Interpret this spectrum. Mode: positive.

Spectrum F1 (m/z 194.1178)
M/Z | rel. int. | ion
58.0657 | 4 | C3H8N+ (loss of C8H8O2)
72.9379 | 4 | 
90.9483 | 3 | 
91.0549 | 3 | C7H7+ (loss of C4H9NO2)
113.9641 | 16 | 
121.0884 | 6 | C8H11N+•
131.9749 | 9 | 
135.0441 | 11 | C8H7O2+ (loss of C3H9N)
138.0658 | 6 | 
148.0755 | 5 | C9H10NO+ (loss of C2H6O)
176.0707 | 6 | 
176.1067 | 19 | C11H14NO+ (loss of H2O)
181.0714 | 4 | 
194.1176 | 100 | precursor
Result: Tentative composition C11H16NO2+. Retention time: 1.1 min.

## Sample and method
Source given for the study: environmental samples
MS platform: Q Exactive
Preparation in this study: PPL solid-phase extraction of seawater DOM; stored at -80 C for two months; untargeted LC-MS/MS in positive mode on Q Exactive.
Setting: shipboard incubation experiment
Method: LC-MS/MS positive mode, Q Exactive
Material: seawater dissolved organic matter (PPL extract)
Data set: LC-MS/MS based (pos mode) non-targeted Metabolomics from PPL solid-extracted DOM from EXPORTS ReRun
Tags: dom, EXPORTS, Marine Metabolomics
Repository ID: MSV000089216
